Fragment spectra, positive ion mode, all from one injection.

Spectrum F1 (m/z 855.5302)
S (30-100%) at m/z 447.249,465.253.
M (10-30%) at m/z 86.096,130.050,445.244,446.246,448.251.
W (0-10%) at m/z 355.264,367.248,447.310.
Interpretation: By mass alone: 130.050 C5H8NO3+, 86.096 C5H12N+. Retention time: 4.3 min.

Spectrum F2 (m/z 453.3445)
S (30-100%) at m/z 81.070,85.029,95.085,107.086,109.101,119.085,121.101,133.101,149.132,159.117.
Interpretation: By mass alone: 159.117 C12H15+, 149.132 C11H17+, 133.101 C10H13+, 121.101 C9H13+, 119.085 C9H11+, 109.101 C8H13+, 107.086 C8H11+, 95.085 C7H11+, 85.029 C4H5O2+, 81.070 C6H9+. Retention time: 4.3 min.

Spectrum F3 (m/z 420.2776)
S (30-100%) at m/z 69.070 [C5H9+],81.070 [C6H9+],83.086 [C6H11+],95.086 [C7H11+],97.101 [C7H13+],122.027 [C3H8NO2S+],186.019,217.159 [C15H21O+],257.151,263.236 [C18H31O+].
Interpretation: Likely formula C21H41NO5S ([M+H]+, ion C21H42NO5S+). This scan alone may not settle the call. (p = 0.92). Retention time: 4.2 min.

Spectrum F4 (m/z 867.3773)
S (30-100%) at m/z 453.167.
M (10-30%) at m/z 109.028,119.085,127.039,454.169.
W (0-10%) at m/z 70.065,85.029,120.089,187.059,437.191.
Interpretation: By mass alone: 119.085 C9H11+, 85.029 C4H5O2+. Retention time: 4.9 min.

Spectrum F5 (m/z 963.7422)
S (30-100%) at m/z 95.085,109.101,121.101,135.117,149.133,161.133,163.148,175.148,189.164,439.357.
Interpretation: By mass alone: 163.148 C12H19+, 161.133 C12H17+, 149.133 C11H17+, 135.117 C10H15+, 121.101 C9H13+, 109.101 C8H13+, 95.085 C7H11+. Retention time: 4.6 min.

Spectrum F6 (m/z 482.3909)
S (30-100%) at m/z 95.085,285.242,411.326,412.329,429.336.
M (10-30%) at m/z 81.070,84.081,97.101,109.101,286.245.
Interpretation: By mass alone: 109.101 C8H13+, 97.101 C7H13+, 95.085 C7H11+, 84.081 C5H10N+, 81.070 C6H9+. Retention time: 5.1 min.

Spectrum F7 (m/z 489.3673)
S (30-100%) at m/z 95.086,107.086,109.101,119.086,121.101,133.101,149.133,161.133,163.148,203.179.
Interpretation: By mass alone: 163.148 C12H19+, 161.133 C12H17+, 149.133 C11H17+, 133.101 C10H13+, 121.101 C9H13+, 119.086 C9H11+, 109.101 C8H13+, 107.086 C8H11+, 95.086 C7H11+. Ranked ion formulas (unconfirmed): C29H49N2O4+ (score 0.35, explains 100%). Retention time: 4.6 min.

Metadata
Sample origin: Mus musculus
Acquired on: Q Exactive
Study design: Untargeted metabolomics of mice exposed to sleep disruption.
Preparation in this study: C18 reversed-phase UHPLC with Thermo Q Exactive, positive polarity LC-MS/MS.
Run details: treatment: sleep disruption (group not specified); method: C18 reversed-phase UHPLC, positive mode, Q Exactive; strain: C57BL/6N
Dataset: ONR MouseStudy
